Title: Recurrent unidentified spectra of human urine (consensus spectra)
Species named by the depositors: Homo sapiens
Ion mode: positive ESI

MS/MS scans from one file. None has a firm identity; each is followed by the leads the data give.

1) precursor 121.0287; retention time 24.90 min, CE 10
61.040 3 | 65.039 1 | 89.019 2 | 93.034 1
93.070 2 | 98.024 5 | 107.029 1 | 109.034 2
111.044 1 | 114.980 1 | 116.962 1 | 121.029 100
The ion is C7H5O2+.

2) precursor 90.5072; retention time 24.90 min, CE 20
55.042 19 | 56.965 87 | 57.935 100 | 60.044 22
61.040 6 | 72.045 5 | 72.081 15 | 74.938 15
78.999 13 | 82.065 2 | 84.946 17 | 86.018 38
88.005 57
Unknown.

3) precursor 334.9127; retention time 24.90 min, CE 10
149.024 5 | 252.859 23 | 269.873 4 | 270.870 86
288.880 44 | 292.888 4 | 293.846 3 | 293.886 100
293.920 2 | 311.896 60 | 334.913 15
Likely inorganic or metal-containing ion.

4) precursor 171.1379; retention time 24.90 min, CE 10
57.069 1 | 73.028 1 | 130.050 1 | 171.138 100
Likely formula C10H18O2 ([M+H]+, ion C10H19O2+).
Fragment ions: 57.069 C4H9+ | 73.028 C3H5O2+ (loss of C7H14) | 171.138 precursor

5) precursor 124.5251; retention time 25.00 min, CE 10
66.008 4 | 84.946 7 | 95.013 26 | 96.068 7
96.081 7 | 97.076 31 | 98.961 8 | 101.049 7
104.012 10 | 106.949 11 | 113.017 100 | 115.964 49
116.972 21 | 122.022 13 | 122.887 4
No confident match or formula.

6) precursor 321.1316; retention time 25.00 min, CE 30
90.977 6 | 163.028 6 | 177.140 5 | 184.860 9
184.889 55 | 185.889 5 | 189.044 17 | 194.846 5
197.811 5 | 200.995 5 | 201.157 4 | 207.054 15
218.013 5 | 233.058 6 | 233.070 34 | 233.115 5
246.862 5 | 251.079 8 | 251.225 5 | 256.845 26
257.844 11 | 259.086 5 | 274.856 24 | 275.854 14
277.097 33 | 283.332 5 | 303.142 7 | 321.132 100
The ion is C12H26KO7+. Another ion of the same compound would help confirm this. Some main peaks are unassigned, so the spectrum may be mixed.

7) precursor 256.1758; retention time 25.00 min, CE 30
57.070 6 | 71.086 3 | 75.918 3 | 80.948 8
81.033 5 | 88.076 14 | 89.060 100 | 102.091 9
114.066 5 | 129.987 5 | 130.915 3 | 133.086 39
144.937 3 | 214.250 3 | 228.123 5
Tentatively pentaethylene glycol, OCCOCCOCCOCCOCCO (C10H22O6, [M+NH4]+). Class: Organooxygen compounds.
Fragment ions: 57.070 C4H9+ | 81.033 C5H5O+ | 89.060 C4H9O2+ | 133.086 C6H13O3+
Possible structures for C10H22O6 [M+NH4]+ (probability): pentaethylene glycol, OCCOCCOCCOCCOCCO: 69% | none of these: 31%

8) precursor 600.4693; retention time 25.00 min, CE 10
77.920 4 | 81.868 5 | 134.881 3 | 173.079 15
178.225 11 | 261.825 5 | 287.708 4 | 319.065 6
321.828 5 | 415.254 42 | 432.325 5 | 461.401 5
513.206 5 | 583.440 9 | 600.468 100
[M+NH4]+ of C30H62O10; a weak lead is Polidocanol, CCCCCCCCCCCCOCCOCCOCCOCCOCCOCCOCCOCCOCCO or something close to it.
